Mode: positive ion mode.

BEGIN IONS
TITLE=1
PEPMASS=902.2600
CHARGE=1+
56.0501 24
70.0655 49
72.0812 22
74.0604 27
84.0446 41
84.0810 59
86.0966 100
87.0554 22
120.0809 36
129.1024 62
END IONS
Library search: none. No formula scored well. Fragments with one fitting formula: 120.0809 C8H10N+, 87.0554 C3H7N2O+, 86.0966 C5H12N+, 84.0810 C5H10N+, 84.0446 C4H6NO+, 74.0604 C3H8NO+, 72.0812 C4H10N+, 70.0655 C4H8N+, 56.0501 C3H6N+. Commonly read as 120.0809 (phenylalanine immonium), 86.0966 (leucine or isoleucine immonium), 84.0810 (lysine or pipecolate immonium), though other structures fit. RT 4.2 min.

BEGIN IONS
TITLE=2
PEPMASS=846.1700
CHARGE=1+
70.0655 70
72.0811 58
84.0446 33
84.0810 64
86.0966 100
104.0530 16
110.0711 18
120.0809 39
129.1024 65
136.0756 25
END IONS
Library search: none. No formula scored well. Fragments with one fitting formula: 120.0809 C8H10N+, 110.0711 C5H8N3+, 86.0966 C5H12N+, 84.0810 C5H10N+, 84.0446 C4H6NO+, 72.0811 C4H10N+, 70.0655 C4H8N+. Commonly read as 120.0809 (phenylalanine immonium), 110.0711 (histidine immonium), 86.0966 (leucine or isoleucine immonium), though other structures fit. RT 4.5 min.

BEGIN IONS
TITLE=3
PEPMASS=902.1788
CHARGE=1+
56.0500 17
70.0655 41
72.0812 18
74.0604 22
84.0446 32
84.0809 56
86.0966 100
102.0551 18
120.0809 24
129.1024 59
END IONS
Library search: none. No formula scored well. Fragments with one fitting formula: 120.0809 C8H10N+, 102.0551 C4H8NO2+, 86.0966 C5H12N+, 84.0809 C5H10N+, 84.0446 C4H6NO+, 74.0604 C3H8NO+, 72.0812 C4H10N+, 70.0655 C4H8N+, 56.0500 C3H6N+. Commonly read as 120.0809 (phenylalanine immonium), 86.0966 (leucine or isoleucine immonium), 84.0809 (lysine or pipecolate immonium), though other structures fit. RT 4.2 min.

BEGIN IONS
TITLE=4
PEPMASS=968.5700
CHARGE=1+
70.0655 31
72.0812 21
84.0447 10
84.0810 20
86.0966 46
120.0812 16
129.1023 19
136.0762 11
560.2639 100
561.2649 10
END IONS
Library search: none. No formula scored well. Fragments with one fitting formula: 136.0762 C8H10NO+, 120.0812 C8H10N+, 86.0966 C5H12N+, 84.0810 C5H10N+, 84.0447 C4H6NO+, 72.0812 C4H10N+, 70.0655 C4H8N+. Commonly read as 120.0812 (phenylalanine immonium), 86.0966 (leucine or isoleucine immonium), 84.0810 (lysine or pipecolate immonium), though other structures fit. RT 4.9 min.

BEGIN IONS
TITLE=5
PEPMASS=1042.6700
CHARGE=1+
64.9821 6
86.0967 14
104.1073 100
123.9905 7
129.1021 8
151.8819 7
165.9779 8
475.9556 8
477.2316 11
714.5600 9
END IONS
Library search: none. No formula scored well. Fragments with one fitting formula: 104.1073 C5H14NO+, 86.0967 C5H12N+. Commonly read as 104.1073 (choline), though other structures fit. RT 6.9 min.

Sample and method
Organism or sample type: Mus musculus
Acquired on: Q Exactive
Preparation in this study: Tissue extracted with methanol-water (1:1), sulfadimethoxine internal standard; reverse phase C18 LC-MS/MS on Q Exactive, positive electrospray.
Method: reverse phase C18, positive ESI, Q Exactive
Material: duodenum
Extract: methanol-water (1:1)
Data set: ABX 3D Mouse Plates 1-16
Tags: 3DMouse
Accession: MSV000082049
